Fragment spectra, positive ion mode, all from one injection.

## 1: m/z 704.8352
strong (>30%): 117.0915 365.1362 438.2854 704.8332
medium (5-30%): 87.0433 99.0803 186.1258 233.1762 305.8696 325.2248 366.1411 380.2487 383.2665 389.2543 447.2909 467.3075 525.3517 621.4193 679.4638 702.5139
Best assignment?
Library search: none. No formula scored well. Fragments with one fitting formula: 117.0915 C6H13O2+, 87.0433 C4H7O2+. Retention 10.6 min.

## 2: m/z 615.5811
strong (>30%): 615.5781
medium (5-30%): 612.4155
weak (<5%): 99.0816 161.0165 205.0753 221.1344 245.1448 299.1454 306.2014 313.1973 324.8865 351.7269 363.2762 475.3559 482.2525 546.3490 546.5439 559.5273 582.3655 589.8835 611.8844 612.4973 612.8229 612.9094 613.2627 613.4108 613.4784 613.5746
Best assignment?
Ion formula probably C38H76N2NaO2+. Another ion of the same compound would help confirm this. Retention 10.8 min.

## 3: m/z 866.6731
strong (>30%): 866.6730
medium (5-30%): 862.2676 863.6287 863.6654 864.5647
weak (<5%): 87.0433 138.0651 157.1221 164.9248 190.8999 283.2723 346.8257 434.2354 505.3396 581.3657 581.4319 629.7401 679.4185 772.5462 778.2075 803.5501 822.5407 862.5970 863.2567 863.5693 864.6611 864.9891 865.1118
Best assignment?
Ion formula probably C48H93NNaO10+. Another ion of the same compound would help confirm this. Retention 10.6 min.

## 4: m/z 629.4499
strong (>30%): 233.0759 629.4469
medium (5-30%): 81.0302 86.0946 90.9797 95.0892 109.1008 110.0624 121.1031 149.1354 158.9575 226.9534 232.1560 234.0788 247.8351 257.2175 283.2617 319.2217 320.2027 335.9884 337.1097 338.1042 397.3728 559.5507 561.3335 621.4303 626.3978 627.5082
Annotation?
Ion formula probably C37H61N2O6+. A better scan would help confirm this. Retention 10.8 min.

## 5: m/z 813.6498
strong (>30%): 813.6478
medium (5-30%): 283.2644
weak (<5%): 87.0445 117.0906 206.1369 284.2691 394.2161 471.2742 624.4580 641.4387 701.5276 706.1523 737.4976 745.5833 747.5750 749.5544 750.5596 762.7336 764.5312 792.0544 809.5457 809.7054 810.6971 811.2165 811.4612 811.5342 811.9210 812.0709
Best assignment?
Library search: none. No formula scored well. Mass differences fit C5H8 to 745.5833. Fragments with one fitting formula: 87.0445 C4H7O2+. Retention 10.6 min.

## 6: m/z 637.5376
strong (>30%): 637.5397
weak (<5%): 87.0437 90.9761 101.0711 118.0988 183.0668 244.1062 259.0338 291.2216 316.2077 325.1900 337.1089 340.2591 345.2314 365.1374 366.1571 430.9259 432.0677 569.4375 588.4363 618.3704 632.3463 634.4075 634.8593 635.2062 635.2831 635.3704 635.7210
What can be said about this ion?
Reads as inorganic or metal-containing ion. A better scan would help confirm this. Confidence 0.78. Retention 10.9 min.

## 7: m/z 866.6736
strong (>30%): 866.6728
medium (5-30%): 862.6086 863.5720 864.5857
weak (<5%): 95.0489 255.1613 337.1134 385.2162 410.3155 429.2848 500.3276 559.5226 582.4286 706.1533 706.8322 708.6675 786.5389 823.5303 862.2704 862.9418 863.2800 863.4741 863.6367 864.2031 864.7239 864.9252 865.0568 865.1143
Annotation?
Ion formula probably C48H93NNaO10+. Another ion of the same compound would help confirm this. Retention 10.6 min.

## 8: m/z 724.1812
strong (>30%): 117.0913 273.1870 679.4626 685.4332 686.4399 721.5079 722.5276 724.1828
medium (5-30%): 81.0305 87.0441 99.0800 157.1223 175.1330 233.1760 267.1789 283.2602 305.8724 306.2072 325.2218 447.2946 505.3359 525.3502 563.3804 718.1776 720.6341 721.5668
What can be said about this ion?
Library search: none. No formula scored well. Fragments with one fitting formula: 157.1223 C9H17O2+, 117.0913 C6H13O2+, 87.0441 C4H7O2+. Retention 10.8 min.

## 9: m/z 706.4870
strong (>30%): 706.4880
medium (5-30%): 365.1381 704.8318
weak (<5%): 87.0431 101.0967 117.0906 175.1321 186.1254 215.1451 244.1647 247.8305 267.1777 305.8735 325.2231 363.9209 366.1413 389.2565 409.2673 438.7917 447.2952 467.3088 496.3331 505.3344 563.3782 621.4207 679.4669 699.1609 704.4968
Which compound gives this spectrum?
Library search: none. No formula scored well. Fragments with one fitting formula: 101.0967 C6H13O+, 87.0431 C4H7O2+. Retention 10.6 min.

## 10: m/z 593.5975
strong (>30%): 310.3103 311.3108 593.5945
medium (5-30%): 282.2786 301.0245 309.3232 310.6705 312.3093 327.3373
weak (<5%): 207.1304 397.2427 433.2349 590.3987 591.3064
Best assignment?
[M+H]+ of C38H76N2O2; a weak lead is CCCCCCCCCCCCCCCCCC(=O)NCCNC(=O)CCCCCCCCCCCCCCCCC or something close to it. A better scan would help confirm this. Confidence 0.62. Retention 10.9 min.
Peak assignments: 593.5945 = C38H77N2O2+ precursor; 327.3373 = C20H43N2O+; 310.3103 = C20H40NO+; 282.2786 = C18H36NO+
Candidates for C38H76N2O2 [M+H]+, with the chance of each: 62% CCCCCCCCCCCCCCCCCC(=O)NCCNC(=O)CCCCCCCCCCCCCCCCC; 5% CC(C)CCCCCCCCCCCCCCC(=O)NCCNC(=O)CCCCCCCCCCCCCCC(C)C; 33% other

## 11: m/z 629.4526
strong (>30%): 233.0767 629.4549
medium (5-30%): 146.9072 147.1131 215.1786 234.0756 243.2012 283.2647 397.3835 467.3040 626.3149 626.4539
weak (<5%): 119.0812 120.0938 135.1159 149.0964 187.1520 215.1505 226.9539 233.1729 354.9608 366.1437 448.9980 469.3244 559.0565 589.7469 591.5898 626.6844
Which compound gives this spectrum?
Ion formula probably C37H61N2O6+. A better scan would help confirm this. Confidence 0.78. Retention 10.8 min.
Peak assignments: 629.4549 = C37H61N2O6+ precursor; 469.3244 = C25H45N2O6+ loss of C12H16; 397.3835 = C29H49+; 234.0756 = C12H12NO4+; 233.1729 = C12H25O4+; 233.0767 = C8H13N2O6+; 215.1786 = C16H23+; 149.0964 = C10H13O+; 147.1131 = C6H15N2O2+; 135.1159 = C10H15+; 119.0812 = C4H11N2O2+

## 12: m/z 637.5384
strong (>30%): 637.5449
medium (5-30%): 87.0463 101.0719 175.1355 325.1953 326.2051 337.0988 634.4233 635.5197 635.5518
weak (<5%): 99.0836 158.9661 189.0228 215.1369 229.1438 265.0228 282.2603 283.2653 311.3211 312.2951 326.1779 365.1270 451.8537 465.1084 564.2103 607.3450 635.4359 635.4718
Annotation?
Reads as inorganic or metal-containing ion. A better scan would help confirm this. Confidence 0.78. Retention 10.8 min.

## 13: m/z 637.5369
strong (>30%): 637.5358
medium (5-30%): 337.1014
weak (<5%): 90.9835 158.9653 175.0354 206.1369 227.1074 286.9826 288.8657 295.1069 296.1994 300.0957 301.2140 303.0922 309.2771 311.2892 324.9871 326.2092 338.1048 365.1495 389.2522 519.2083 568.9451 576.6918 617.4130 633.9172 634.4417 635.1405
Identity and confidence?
Reads as inorganic or metal-containing ion. A better scan would help confirm this. Confidence 0.77. Retention 10.9 min.

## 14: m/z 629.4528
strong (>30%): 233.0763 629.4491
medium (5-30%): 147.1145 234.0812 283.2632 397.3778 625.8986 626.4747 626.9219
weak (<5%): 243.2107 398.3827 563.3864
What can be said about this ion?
Ion formula probably C37H61N2O6+. A better scan would help confirm this. Confidence 0.78. Retention 10.8 min.
Peak assignments: 629.4491 = C37H61N2O6+ precursor; 563.3864 = C35H51N2O4+ loss of C2H10O2; 397.3778 = C24H49N2O2+; 283.2632 = C18H35O2+; 243.2107 = C18H27+; 233.0763 = C8H13N2O6+

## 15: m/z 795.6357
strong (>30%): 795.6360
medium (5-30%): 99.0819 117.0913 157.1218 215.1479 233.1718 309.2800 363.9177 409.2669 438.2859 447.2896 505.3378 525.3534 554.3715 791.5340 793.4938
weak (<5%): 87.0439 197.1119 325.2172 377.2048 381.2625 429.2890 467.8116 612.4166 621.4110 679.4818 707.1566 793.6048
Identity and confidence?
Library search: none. No formula scored well. Fragments with one fitting formula: 117.0913 C6H13O2+, 87.0439 C4H7O2+. Retention 10.6 min.

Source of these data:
Organism or sample type: Homo sapiens
MS platform: maXis
Study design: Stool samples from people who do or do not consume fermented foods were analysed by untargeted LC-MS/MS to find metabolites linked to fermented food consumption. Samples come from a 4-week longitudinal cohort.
Material: feces
Project: Danone fermentation study
Keywords: fecal, fermentation, fermented foods
Accession: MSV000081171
